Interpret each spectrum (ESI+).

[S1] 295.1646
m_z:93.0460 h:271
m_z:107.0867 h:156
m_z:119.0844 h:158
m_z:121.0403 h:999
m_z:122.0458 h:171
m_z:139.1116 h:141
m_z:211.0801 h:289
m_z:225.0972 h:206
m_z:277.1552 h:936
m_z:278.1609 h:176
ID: C15H23N2O4+; most likely C15H22N2O4 as [M+H]+. No structure assigned. A better scan would help confirm this. Estimated probability 0.74. Retention time: 3.4 min.
Peak formulas, by exact mass: 277.1552: C15H21N2O3+ (H2O lost) | 139.1116: C9H15O+ (C6H8N2O3 lost) | 121.0403: C6H5N2O+ (C9H18O3 lost)

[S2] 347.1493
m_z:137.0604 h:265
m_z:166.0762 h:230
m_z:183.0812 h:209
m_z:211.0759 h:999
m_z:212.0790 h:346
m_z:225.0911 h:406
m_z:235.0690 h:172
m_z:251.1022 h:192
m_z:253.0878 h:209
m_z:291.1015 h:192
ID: C19H23O6+; most likely C19H22O6 as [M+H]+. No structure assigned. Estimated probability 0.75. Retention time: 2.5 min.
Peak formulas, by exact mass: 225.0911: C15H13O2+ (C4H10O4 lost) | 211.0759: C14H11O2+ (C5H12O4 lost) | 183.0812: C13H11O+ (C6H12O5 lost) | 137.0604: C8H9O2+

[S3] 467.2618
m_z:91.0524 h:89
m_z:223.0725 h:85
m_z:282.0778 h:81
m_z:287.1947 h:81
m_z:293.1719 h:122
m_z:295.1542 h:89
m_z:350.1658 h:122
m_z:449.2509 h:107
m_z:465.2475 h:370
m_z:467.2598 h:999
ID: Best ion formula, uncertain: C23H40NaO8+. The call may need more than this one scan. Retention time: 3.4 min.

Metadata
Species: Homo sapiens
Mass spectrometer: maXis
Preparation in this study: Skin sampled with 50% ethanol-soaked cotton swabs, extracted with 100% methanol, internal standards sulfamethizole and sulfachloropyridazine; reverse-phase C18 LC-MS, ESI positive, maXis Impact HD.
Sample: time: clinic visit; clinical group: transplant recipients, chronic illness; side: Left; treatment: immunosuppressant therapy after organ transplant; extract: methanol 100%; material: hand skin swab; method: reverse phase C18, ESI positive, maXis Impact HD
Project: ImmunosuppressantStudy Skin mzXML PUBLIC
